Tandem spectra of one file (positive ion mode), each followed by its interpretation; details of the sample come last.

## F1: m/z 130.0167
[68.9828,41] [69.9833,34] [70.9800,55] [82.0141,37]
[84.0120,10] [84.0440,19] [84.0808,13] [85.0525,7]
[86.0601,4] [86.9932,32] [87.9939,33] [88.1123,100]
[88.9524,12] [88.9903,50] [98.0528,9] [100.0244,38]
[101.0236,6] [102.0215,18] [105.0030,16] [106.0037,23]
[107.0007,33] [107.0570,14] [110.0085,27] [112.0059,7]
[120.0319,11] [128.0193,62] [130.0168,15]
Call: Losses from the precursor: CH4S to 82.0141. The spectrum may be mixed. Elutes at 7.7 min. CE 40.

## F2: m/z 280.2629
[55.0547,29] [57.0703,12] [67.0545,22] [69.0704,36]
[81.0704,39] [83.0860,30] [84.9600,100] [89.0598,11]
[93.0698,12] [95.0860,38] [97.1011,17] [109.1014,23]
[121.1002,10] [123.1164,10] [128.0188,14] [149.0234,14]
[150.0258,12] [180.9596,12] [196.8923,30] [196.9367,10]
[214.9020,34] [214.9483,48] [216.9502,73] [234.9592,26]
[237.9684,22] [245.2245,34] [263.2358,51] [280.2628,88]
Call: Ion formula C18H34NO+; adduct and structure open. This scan alone may not settle the call. Elutes at 7.7 min. CE 40.

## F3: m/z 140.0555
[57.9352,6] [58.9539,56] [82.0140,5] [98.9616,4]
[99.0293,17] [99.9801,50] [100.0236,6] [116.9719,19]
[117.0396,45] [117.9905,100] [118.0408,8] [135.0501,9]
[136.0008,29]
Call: Probably not a sample metabolite as such: magnesium adduct ion, MgC5H10NO2+. Elutes at 7.7 min. CE 40.

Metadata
Species: Homo sapiens
MS platform: Thermo Orbitrap Exploris 120
Preparation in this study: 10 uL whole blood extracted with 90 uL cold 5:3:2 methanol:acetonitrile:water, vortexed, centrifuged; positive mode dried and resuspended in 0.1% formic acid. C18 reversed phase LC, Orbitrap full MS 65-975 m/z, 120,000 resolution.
Method: positive ion mode, C18
Material: whole blood
Sample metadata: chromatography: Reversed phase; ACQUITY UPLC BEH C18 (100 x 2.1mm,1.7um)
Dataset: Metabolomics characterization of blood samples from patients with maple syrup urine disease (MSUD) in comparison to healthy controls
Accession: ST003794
